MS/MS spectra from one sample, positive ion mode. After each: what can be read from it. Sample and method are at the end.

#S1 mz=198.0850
42.9176 [8]
44.0493 [100] [C2H6N+]
57.9348 [7]
65.0266 [6]
70.0649 [21] [C4H8N+]
74.9373 [11]
90.9811 [8]
108.1049 [9]
123.1292 [7]
138.0522 [11] [C5H9NNaO2+ loss of CH4N2O]
153.0633 [13] [C5H10N2NaO2+ loss of CH3NO]
191.2100 [8]
What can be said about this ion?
Likely Citrulline, NC(=O)NCCCC(N)C(=O)O (C6H13N3O3, [M+Na]+). This ion alone may not settle the call. Estimated probability 0.89. The spectrum may be mixed. Eluted at 12.1 min. Energy setting: 35.

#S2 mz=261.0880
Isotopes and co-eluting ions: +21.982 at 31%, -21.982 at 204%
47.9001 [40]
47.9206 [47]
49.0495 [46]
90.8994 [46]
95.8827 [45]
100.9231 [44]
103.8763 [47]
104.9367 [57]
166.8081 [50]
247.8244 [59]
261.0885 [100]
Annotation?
Ion formula C8H18N2NaO4S+; adduct and structure open. This ion alone may not settle the call. Much of the strong signal is not assigned to this ion. Eluted at 12.1 min. Energy setting: 35.

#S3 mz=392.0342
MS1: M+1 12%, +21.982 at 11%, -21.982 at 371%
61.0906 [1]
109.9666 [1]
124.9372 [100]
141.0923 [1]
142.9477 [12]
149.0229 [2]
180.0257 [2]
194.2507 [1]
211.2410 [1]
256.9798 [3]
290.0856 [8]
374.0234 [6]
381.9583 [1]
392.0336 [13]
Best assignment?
Formula: undetermined. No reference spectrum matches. Eluted at 12.2 min. Energy setting: 35.

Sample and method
Organism or sample type: Homo sapiens
Acquired on: Thermo Orbitrap Fusion Lumos Tribrid
Run details: health: leukemia, short-term responder to CD19 CAR T therapy; treatment: rapamycin (mTOR inhibitor); material: CAR-T cells; method: HILIC positive mode; outcome: Short term responders
Dataset: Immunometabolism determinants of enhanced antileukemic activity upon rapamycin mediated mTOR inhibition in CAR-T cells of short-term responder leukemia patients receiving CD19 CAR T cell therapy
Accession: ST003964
